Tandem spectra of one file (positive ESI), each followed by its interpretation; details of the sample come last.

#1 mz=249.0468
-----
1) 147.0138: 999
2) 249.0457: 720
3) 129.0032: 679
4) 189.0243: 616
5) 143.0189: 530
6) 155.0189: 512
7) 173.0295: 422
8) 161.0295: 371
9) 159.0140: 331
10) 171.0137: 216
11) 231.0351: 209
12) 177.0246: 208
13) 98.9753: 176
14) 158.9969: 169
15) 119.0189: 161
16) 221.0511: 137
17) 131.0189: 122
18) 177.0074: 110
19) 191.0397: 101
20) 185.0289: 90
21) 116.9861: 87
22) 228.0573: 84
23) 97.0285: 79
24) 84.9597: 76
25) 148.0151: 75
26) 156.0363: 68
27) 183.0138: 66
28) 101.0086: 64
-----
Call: Precursor loses CO to 221.0511. Low-mass fragments fit 97.0285 C5H5O2+. No formula scored well. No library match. RT 0.3 min.

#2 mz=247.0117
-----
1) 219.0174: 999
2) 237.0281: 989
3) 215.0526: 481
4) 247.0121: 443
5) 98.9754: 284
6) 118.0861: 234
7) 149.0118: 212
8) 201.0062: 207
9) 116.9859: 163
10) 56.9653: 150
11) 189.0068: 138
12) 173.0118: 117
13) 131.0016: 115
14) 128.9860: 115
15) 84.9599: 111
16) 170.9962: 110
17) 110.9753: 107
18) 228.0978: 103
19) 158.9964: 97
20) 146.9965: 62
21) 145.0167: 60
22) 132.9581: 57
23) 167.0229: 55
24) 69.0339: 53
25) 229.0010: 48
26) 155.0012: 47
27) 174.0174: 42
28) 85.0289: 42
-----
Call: Likely calcium adduct ion: CaC7H11O7+. RT 0.3 min.

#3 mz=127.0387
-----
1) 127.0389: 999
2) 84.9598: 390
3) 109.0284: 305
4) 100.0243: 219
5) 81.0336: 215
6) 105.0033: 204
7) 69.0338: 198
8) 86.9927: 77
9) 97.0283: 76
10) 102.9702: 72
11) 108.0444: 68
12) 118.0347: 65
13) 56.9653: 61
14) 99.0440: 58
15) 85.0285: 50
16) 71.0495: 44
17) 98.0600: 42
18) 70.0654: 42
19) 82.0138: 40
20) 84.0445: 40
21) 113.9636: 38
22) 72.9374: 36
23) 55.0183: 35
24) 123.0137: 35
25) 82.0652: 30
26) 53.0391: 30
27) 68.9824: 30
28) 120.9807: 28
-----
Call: Precursor loses H2O to 109.0284, CO to 99.0440, CH2O to 97.0283, CH2O2 to 81.0336. Low-mass fragments fit 109.0284 C6H5O2+, 99.0440 C5H7O2+, 97.0283 C5H5O2+, 85.0285 C4H5O2+, 81.0336 C5H5O+, 71.0495 C4H7O+, 69.0338 C4H5O+, 55.0183 C3H3O+, 53.0391 C4H5+. No formula scored well. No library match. RT 0.3 min.

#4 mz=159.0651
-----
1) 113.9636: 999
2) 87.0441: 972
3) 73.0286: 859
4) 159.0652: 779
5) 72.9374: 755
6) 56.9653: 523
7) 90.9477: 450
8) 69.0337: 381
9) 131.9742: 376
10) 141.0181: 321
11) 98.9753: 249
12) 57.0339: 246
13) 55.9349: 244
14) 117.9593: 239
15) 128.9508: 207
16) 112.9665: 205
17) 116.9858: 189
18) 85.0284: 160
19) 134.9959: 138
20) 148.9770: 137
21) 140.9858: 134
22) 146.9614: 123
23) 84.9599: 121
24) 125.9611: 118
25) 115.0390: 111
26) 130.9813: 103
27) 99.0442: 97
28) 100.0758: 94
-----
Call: Tentative composition C7H11O4+. Some main peaks are unassigned, so the spectrum may be mixed. RT 0.4 min.

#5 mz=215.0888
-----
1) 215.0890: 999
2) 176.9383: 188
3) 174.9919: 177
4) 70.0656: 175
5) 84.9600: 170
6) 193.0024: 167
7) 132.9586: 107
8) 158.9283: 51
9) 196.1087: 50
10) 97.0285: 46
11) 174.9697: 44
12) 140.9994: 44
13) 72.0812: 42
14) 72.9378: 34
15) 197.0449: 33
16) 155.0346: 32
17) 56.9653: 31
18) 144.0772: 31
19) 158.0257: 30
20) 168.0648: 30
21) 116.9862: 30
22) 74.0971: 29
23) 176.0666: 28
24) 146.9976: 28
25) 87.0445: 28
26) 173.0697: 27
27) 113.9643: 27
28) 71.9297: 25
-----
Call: Low-mass fragments fit 87.0445 C4H7O2+, 72.0812 C4H10N+. No formula scored well. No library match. RT 0.4 min.

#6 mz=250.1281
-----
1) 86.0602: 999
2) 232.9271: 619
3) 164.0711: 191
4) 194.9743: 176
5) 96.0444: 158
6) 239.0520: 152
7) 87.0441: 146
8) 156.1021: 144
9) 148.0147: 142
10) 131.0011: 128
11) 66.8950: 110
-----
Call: Tentative composition C10H20NO6+. RT 0.4 min.
Chance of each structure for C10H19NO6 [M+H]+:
14% 2-[2-[2-(2-acetamidoethoxy)ethoxy]ethoxy]acetic acid, CC(=O)NCCOCCOCCOCC(=O)O
3% N-[2-(3,4,5-trihydroxy-6-methyloxan-2-yl)oxyethyl]acetamide, CC(=O)NCCOC1OC(C)C(O)C(O)C1O
83% other
Annotated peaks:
86.0602: C4H8NO+
87.0441: C4H7O2+
96.0444: C5H6NO+
156.1021: C8H14NO2+ (C2H6O4 lost)
164.0711: C9H10NO2+ (CH10O4 lost)

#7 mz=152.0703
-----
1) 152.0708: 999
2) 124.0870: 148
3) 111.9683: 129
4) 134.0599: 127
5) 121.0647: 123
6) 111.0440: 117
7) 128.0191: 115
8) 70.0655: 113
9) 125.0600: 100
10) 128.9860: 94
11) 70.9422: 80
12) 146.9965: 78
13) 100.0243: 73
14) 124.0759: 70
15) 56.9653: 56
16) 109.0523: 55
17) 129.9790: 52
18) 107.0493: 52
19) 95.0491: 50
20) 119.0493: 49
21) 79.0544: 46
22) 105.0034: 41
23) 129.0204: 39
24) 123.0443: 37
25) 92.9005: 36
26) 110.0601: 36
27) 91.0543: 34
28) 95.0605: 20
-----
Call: The ion is C8H10NO2+. RT 0.4 min.

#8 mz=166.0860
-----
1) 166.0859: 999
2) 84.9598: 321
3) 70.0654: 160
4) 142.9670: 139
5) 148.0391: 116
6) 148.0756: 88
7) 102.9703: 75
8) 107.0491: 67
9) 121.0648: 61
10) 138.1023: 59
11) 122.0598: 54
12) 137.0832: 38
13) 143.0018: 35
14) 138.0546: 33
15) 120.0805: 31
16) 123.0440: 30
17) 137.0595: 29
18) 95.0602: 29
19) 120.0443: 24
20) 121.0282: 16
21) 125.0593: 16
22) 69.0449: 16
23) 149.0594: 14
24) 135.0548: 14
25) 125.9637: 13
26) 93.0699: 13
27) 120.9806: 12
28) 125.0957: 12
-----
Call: The ion is C9H12NO2+. RT 0.4 min.

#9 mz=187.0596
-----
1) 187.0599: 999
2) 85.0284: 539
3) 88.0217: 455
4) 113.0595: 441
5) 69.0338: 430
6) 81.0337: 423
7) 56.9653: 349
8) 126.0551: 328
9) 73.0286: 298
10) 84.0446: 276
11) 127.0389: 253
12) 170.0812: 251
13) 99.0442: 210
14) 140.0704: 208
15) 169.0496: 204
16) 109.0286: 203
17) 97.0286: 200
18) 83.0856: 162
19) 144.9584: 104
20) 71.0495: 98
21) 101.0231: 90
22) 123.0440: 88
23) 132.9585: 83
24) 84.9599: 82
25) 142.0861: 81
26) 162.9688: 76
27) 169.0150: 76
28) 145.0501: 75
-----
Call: Precursor loses H2O to 169.0496, C2H4O2 to 127.0389, CH2O2 + H2O to 123.0440, C2H2O3 to 113.0595. Low-mass fragments fit 169.0496 C8H9O4+, 127.0389 C6H7O3+, 126.0551 C6H8NO2+, 123.0440 C7H7O2+, 113.0595 C6H9O2+, 109.0286 C6H5O2+, 101.0231 C4H5O3+, 99.0442 C5H7O2+, 97.0286 C5H5O2+, 85.0284 C4H5O2+, 84.0446 C4H6NO+, 83.0856 C6H11+, 81.0337 C5H5O+, 73.0286 C3H5O2+, 71.0495 C4H7O+, 69.0338 C4H5O+. Commonly read as 84.0446 (glutamate or glutamine fragment), though other structures fit. No formula scored well. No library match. RT 0.4 min.

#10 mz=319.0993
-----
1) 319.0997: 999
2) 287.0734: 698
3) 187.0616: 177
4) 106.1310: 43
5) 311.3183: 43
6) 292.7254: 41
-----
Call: Tentative composition C11H20NaO9+. RT 0.4 min.
Chance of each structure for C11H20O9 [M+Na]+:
26% COC1OC(COC2OC(CO)C(O)C2O)C(O)C1O
5% COC1OC(CO)C(OC2OC(CO)C(O)C2O)C1O
5% COC1OCC(O)C(O)C1OC1OCC(O)C(O)C1O
5% COC1OC(CO)C(O)C1OC1OC(CO)C(O)C1O
59% other
Annotated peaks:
287.0734: C10H16NaO8+ (CH4O lost)
319.0997: C11H20NaO9+ precursor

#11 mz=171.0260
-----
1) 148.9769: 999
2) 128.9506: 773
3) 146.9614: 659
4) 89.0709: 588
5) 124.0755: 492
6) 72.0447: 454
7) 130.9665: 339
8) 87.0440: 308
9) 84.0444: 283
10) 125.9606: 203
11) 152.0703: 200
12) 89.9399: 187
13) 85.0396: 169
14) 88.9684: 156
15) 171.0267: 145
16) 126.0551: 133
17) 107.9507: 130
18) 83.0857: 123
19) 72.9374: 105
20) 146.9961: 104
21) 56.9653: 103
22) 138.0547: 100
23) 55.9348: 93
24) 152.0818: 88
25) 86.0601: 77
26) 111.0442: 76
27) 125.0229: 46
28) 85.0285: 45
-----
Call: Low-mass fragments fit 87.0440 C4H7O2+. No formula scored well. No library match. RT 0.4 min.

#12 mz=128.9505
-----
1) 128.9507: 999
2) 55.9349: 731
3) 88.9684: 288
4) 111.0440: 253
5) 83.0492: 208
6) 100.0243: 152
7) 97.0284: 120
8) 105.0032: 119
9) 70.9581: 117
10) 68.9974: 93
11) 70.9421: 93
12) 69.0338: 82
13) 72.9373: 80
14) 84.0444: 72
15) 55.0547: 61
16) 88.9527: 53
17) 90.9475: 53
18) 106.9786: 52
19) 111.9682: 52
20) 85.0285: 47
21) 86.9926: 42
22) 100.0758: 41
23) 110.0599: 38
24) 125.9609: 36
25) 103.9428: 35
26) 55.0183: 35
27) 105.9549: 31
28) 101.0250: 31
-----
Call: Likely iron adduct ion: FeC2H3NO2+. A better scan would help confirm this. RT 0.4 min.

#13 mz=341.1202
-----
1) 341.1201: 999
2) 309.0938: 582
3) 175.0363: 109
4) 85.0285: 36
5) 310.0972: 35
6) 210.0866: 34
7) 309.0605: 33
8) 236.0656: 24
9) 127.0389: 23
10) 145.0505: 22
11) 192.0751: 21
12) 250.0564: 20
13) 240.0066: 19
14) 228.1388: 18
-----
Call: C14H22NaO8+; most likely C14H22O8 as [M+Na]+. No structure assigned. RT 0.4 min.
Annotated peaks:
85.0285: C4H5O2+
175.0363: C8H8NaO3+
309.0938: C13H18NaO7+ (CH4O lost)
341.1201: C14H22NaO8+ precursor

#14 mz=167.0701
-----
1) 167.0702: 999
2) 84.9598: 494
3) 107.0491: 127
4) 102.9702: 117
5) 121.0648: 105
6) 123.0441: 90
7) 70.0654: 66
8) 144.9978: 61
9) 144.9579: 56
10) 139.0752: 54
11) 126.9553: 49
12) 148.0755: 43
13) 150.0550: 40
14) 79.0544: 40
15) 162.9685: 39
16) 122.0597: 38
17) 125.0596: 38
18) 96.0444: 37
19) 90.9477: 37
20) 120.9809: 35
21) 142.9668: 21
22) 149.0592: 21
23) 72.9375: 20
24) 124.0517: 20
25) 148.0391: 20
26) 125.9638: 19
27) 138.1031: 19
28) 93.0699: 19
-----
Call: Precursor loses CO to 139.0752, CH2O2 to 121.0648, C2H4O2 to 107.0491. Low-mass fragments fit 125.0596 C7H9O2+, 123.0441 C7H7O2+, 122.0597 C7H8NO+, 121.0648 C8H9O+, 107.0491 C7H7O+, 96.0444 C5H6NO+, 79.0544 C6H7+. No formula scored well. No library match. RT 0.4 min.

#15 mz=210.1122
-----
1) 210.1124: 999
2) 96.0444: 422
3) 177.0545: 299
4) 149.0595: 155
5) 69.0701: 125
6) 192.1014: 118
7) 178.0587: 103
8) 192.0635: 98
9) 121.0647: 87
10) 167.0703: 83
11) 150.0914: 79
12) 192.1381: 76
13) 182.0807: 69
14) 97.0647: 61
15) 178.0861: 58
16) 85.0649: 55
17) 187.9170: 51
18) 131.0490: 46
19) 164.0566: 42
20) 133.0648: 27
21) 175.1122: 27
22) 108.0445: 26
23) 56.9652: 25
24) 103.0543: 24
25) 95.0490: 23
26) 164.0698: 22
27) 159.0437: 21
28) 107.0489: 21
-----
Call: C11H16NO3+; most likely C11H15NO3 as [M+H]+. No structure assigned. RT 0.4 min.
Annotated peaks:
69.0701: C5H9+
85.0649: C5H9O+
95.0490: C6H7O+
96.0444: C5H6NO+
97.0647: C6H9O+
103.0543: C8H7+
107.0489: C7H7O+
108.0445: C6H6NO+
121.0647: C8H9O+ (C3H7NO2 lost)
131.0490: C9H7O+ (C2H9NO2 lost)
133.0648: C9H9O+ (C2H7NO2 lost)
149.0595: C9H9O2+ (C2H7NO lost)
150.0914: C9H12NO+ (C2H4O2 lost)
164.0698: C9H10NO2+ (C2H6O lost)
167.0703: C9H11O3+ (C2H5N lost)
178.0861: C10H12NO2+ (CH4O lost)
182.0807: C9H12NO3+ (C2H4 lost)
192.1014: C11H14NO2+ (H2O lost)
210.1124: C11H16NO3+ precursor

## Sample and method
Mass spectrometer: Q Exactive
Preparation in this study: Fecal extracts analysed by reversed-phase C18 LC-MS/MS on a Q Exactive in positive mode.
Run details: run type: medium control
Project: ONR Primary - Rat - fecal
MassIVE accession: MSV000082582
